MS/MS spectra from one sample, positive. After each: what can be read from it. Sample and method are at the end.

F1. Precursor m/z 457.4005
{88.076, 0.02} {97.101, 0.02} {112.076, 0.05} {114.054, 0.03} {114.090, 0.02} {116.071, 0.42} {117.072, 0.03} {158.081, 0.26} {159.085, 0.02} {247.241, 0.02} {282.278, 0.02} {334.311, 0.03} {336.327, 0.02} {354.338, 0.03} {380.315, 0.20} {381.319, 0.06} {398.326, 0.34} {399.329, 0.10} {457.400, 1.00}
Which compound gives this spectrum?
Losses from the precursor: C3H9N to 398.326. Ranked ion formulas (unconfirmed): C26H53N2O4+ (score 0.67, explains 76%). If right, neutral C26H52N2O4, [M+H]+. If C26H53N2O4+: fragment formulas: 398.326 C23H44NO4+, 380.315 C23H42NO3+, 354.338 C22H44NO2+, 336.327 C22H42NO+, 282.278 C18H36NO+, 247.241 C18H31+, 158.081 C7H12NO3+, 116.071 C5H10NO2+, 114.090 C6H12NO+, 114.054 C5H8NO2+, 112.076 C6H10NO+, 97.101 C7H13+, 88.076 C4H10NO+. Eluted at 384 s.

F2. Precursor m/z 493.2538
{84.080, 0.09} {95.085, 0.11}[C7H11+] {120.080, 0.05} {120.966, 0.06} {123.117, 0.06}[C9H15+] {176.993, 0.56}[C3H7NaO5P+] {177.999, 0.06} {181.198, 0.05} {195.003, 1.00}[C3H9NaO6P+] {244.138, 0.07} {257.942, 0.04} {269.040, 0.32}[C6H15NaO8P+] {299.257, 0.74}[C18H35O3+] {300.261, 0.25} {302.150, 0.04} {308.948, 0.06} {339.390, 0.04} {342.153, 0.04} {364.971, 0.06} {398.858, 0.04} {401.207, 0.13} {419.212, 0.12} {420.222, 0.05} {475.239, 0.04} {493.252, 0.83}[precursor]
Which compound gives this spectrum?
Probably LPG 15:0, C21H43O9P, as [M+Na]+. Eluted at 373 s.

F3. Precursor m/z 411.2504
{84.079, 0.04} {95.084, 0.07} {97.098, 0.05} {113.000, 0.51}[CH6O4P+] {121.103, 0.04} {130.066, 0.04} {169.026, 0.65}[C4H10O5P+] {170.030, 0.09} {187.039, 0.05} {208.079, 0.04} {208.216, 0.04} {243.233, 0.08}[C15H31O2+] {299.257, 1.00}[C18H35O3+] {300.260, 0.23} {301.268, 0.05} {350.868, 0.04} {374.854, 0.05}
Annotation?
Tentative composition C19H40O7P+. Eluted at 405 s.

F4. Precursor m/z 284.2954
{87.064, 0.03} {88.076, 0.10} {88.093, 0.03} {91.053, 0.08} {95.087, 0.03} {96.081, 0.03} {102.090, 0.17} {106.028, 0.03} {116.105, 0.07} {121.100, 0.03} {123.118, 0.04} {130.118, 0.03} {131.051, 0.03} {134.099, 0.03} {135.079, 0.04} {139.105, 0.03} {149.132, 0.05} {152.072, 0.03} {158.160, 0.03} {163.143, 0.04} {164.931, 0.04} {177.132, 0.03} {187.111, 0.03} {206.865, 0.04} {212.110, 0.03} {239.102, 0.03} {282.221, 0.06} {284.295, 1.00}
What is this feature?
Tentative composition C18H38NO+. Eluted at 511 s.

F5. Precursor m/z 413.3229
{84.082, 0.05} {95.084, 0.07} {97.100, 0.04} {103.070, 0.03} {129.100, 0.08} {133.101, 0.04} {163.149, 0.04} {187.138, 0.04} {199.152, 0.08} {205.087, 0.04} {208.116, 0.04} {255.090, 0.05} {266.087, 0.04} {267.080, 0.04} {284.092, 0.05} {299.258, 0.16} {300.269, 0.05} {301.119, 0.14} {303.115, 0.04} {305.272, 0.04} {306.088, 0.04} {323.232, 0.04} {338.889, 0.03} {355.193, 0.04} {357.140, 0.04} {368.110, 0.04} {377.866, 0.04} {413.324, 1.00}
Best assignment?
Low-mass fragments fit 133.101 C10H13+, 97.100 C7H13+. Eluted at 488 s.

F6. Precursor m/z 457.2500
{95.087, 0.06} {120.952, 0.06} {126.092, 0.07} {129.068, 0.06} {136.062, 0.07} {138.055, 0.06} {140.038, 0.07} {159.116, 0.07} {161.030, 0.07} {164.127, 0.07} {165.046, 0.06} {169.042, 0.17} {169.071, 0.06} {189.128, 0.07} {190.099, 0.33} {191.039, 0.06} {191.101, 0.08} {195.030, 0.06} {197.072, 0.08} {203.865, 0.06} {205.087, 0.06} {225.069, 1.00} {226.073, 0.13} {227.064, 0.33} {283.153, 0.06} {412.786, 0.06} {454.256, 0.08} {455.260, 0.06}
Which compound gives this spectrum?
Low-mass fragments fit 164.127 C7H18NO3+, 159.116 C12H15+. Eluted at 468 s.

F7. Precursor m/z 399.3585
{84.081, 0.61}[C5H10N+] {93.072, 0.06} {95.087, 0.05} {102.088, 0.06} {109.100, 0.19} {111.123, 0.05} {113.070, 0.19}[C5H9N2O+] {124.119, 0.08} {125.131, 0.05} {129.102, 0.49}[C6H13N2O+] {130.086, 1.00}[C6H12NO2+] {131.088, 0.10} {132.093, 0.06} {147.115, 0.42} {148.115, 0.09} {159.077, 0.27}[C6H11N2O3+] {186.085, 0.05} {203.125, 0.06} {296.295, 0.56}[C19H38NO+] {297.301, 0.09} {301.242, 0.05} {311.199, 0.06} {336.324, 0.09}[C22H42NO+ loss of CH5NO2] {357.147, 0.09} {379.312, 0.14} {380.318, 0.08} {397.198, 0.07} {399.356, 0.47}[precursor]
What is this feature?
Likely formula C23H46N2O3 ([M+H]+, ion C23H47N2O3+). Class: Carboxylic acids and derivatives. Eluted at 386 s.

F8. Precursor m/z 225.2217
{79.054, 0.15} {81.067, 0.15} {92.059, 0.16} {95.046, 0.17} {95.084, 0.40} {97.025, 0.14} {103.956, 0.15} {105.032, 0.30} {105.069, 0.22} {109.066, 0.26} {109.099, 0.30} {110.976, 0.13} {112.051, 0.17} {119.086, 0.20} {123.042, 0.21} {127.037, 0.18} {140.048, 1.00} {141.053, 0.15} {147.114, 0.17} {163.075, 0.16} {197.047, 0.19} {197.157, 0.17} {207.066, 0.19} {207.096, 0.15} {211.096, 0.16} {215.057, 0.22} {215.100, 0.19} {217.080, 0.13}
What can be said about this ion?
Tentative composition C15H29O+. The call may need more than this one scan. Eluted at 378 s.

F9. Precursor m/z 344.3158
{81.069, 0.13}[C6H9+] {85.100, 0.10} {88.076, 0.24}[C4H10NO+] {95.085, 0.09}[C7H11+] {106.086, 0.30}[C4H12NO2+] {117.068, 0.10} {118.040, 0.12} {128.897, 0.11} {139.152, 0.09} {150.951, 0.09} {159.119, 0.11} {168.860, 0.09} {180.936, 0.10} {181.153, 0.09} {193.913, 0.11} {201.005, 0.09} {207.119, 0.11} {208.084, 0.11} {235.916, 0.10} {236.062, 0.10} {248.062, 0.12} {257.062, 0.09} {282.284, 0.11} {283.264, 1.00}[C18H35O2+ loss of C2H7NO] {284.268, 0.22} {285.261, 0.10} {325.225, 0.09} {342.264, 0.10}
Which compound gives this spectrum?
Likely formula C20H41NO3 ([M+H]+, ion C20H42NO3+). Eluted at 405 s.
Possible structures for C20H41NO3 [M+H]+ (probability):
43% N,N-bis(2-hydroxyethyl)hexadecanamide, CCCCCCCCCCCCCCCC(=O)N(CCO)CCO
57% something else

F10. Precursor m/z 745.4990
{97.098, 0.05} {98.110, 0.05} {109.100, 0.06} {113.131, 0.05} {124.123, 0.05} {149.090, 0.06} {175.122, 0.05} {176.997, 0.05} {195.003, 1.00}[C3H9NaO6P+] {196.005, 0.05} {247.139, 0.05} {273.091, 0.06} {325.261, 0.05} {345.205, 0.05} {356.288, 0.05} {359.248, 0.06} {386.200, 0.05} {446.274, 0.09} {475.184, 0.05} {475.249, 0.05} {503.259, 0.05} {543.316, 0.05} {551.502, 0.15} {552.504, 0.10} {573.491, 0.06} {575.277, 0.06} {611.239, 0.05} {745.497, 0.17}[precursor]
Annotation?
Likely formula C38H75O10P ([M+Na]+, ion C38H75NaO10P+). Eluted at 497 s.

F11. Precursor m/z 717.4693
{91.051, 0.05} {95.084, 0.06} {96.086, 0.05} {98.104, 0.05} {120.967, 0.05}[C2H2O4P+] {121.151, 0.05} {123.115, 0.08} {124.079, 0.05} {142.080, 0.06} {180.105, 0.05} {195.004, 1.00} {196.003, 0.05} {209.126, 0.06} {233.176, 0.05}[C12H25O4+] {325.215, 0.05} {343.224, 0.06} {381.254, 0.06} {438.186, 0.05} {475.267, 0.06}[C20H44O10P+] {476.255, 0.06} {523.475, 0.27} {524.482, 0.16} {524.529, 0.05} {547.495, 0.06} {575.503, 0.09}[C35H68NaO4+] {583.892, 0.06} {623.523, 0.05} {717.464, 0.21}[precursor]
Best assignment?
Tentative composition C36H71NaO10P+. Class: Glycerophospholipids. Eluted at 534 s.

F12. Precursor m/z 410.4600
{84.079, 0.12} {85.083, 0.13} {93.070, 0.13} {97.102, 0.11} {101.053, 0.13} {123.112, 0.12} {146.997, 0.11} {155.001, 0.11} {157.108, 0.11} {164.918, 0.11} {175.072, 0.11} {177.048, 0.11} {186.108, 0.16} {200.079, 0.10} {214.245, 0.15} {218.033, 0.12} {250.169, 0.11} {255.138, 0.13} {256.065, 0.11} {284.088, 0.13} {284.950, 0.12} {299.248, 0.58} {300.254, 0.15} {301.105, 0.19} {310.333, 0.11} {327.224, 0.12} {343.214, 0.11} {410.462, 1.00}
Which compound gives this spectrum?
Low-mass fragments fit 157.108 C6H13N4O+, 97.102 C7H13+, 93.070 C7H9+. Eluted at 537 s.

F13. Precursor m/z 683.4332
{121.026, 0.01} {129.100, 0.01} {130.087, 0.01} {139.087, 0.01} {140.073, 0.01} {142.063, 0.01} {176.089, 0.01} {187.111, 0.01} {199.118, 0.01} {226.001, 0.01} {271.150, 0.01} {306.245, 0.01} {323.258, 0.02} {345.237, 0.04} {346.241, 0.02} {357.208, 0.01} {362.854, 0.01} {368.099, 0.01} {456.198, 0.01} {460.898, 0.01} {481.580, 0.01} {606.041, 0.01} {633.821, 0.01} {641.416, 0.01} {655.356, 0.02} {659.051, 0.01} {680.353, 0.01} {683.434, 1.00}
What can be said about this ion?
Tentative composition C35H64NaO11+. Another ion of the same compound would help confirm this. Eluted at 429 s.

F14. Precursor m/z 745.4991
{109.064, 0.05}[C7H9O+] {109.100, 0.09}[C8H13+] {124.081, 0.05} {131.093, 0.05} {133.091, 0.05} {169.196, 0.04}[C12H25+] {175.133, 0.05}[C9H19O3+] {176.995, 0.09} {195.003, 1.00}[C3H9NaO6P+] {197.006, 0.04} {200.859, 0.04} {213.020, 0.05} {309.094, 0.04} {343.125, 0.05} {360.137, 0.04} {380.246, 0.06} {390.891, 0.04} {437.192, 0.04} {446.272, 0.04} {515.793, 0.04} {520.327, 0.04} {551.503, 0.16} {552.501, 0.09} {563.802, 0.04} {573.480, 0.07} {591.497, 0.04} {743.479, 0.04} {745.494, 0.15}[precursor]
Annotation?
Likely formula C38H75O10P ([M+Na]+, ion C38H75NaO10P+). Eluted at 496 s.

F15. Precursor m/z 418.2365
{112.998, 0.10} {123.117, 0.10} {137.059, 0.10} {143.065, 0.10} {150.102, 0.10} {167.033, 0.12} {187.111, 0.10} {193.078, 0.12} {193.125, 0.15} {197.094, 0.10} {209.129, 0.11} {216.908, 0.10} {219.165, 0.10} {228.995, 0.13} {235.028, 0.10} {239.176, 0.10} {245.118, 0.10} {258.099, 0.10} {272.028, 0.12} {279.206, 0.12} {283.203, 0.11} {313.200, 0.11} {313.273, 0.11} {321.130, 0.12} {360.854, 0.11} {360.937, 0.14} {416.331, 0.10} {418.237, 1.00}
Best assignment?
Tentative composition C25H33NNaO3+. Another ion of the same compound would help confirm this. Eluted at 462 s.

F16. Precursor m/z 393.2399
{95.085, 0.06}[C7H11+] {113.000, 0.85}[CH6O4P+] {115.008, 0.06} {119.103, 0.05} {131.011, 0.06}[CH8O5P+] {137.002, 0.05} {139.013, 0.10} {149.021, 0.06} {150.061, 0.05} {156.892, 0.05} {161.101, 0.05} {167.085, 0.05}[C13H11+] {169.027, 1.00}[C4H10O5P+] {170.030, 0.09} {171.047, 0.05} {175.082, 0.06} {187.977, 0.05} {298.134, 0.08} {308.985, 0.06} {309.156, 0.06} {313.319, 0.05} {319.898, 0.05} {327.175, 0.15} {343.371, 0.05} {358.810, 0.06} {364.864, 0.07} {391.154, 0.06} {391.297, 0.08}
Best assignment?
Tentative composition C19H38O6P+. Eluted at 402 s.
Possible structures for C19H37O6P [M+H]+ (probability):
31% CPA(16:0/0:0), CCCCCCCCCCCCCCCC(=O)OCC1COP(=O)(O)O1
69% something else

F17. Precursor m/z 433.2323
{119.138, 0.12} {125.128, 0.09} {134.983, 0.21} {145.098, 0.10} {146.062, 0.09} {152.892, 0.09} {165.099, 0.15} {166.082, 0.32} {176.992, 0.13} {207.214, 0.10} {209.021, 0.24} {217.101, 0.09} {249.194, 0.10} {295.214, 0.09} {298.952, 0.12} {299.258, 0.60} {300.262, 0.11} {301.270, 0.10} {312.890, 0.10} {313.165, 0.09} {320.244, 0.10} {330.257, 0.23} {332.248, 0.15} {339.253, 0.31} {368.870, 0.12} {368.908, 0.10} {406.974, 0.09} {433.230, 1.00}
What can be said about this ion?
Tentative composition C19H39NaO7P+. Another ion of the same compound would help confirm this. Eluted at 407 s.

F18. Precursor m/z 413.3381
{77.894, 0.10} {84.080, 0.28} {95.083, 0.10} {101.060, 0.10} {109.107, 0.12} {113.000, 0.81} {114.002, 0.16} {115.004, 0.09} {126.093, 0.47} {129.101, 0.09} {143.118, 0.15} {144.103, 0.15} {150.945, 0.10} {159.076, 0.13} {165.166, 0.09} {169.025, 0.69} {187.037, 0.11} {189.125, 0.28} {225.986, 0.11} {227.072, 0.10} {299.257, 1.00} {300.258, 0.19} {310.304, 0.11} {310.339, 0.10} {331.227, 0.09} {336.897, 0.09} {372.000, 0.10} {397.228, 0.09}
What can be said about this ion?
Ion formula C23H45N2O4+; adduct and structure open. This scan alone may not settle the call. Eluted at 409 s.

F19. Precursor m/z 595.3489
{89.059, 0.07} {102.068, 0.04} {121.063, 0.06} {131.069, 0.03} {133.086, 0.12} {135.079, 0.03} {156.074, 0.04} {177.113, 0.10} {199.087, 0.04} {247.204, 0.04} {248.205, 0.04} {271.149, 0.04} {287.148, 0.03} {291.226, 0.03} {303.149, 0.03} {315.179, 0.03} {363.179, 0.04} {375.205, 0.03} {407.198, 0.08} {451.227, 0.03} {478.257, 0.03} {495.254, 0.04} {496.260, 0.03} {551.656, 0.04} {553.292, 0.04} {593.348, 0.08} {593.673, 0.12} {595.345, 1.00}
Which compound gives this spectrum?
Low-mass fragments fit 133.086 C6H13O3+, 89.059 C4H9O2+. Eluted at 416 s.

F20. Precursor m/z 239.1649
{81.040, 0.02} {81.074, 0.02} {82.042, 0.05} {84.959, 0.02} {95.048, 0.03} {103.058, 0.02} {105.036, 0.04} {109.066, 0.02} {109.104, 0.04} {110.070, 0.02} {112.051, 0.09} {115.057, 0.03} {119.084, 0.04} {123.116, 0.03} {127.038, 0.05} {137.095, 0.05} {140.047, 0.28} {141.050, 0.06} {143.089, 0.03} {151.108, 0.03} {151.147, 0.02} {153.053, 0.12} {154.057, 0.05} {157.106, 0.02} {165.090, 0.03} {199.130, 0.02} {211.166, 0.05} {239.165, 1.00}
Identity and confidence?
Tentative composition C14H23O3+. Eluted at 398 s.

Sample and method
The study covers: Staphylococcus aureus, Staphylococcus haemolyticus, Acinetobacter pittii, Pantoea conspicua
Acquired on: maXis
Material: bacterial isolate extract
Extract: 50% methanol
Method: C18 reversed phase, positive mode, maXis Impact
Title: Metabolome vs Metagenome Project
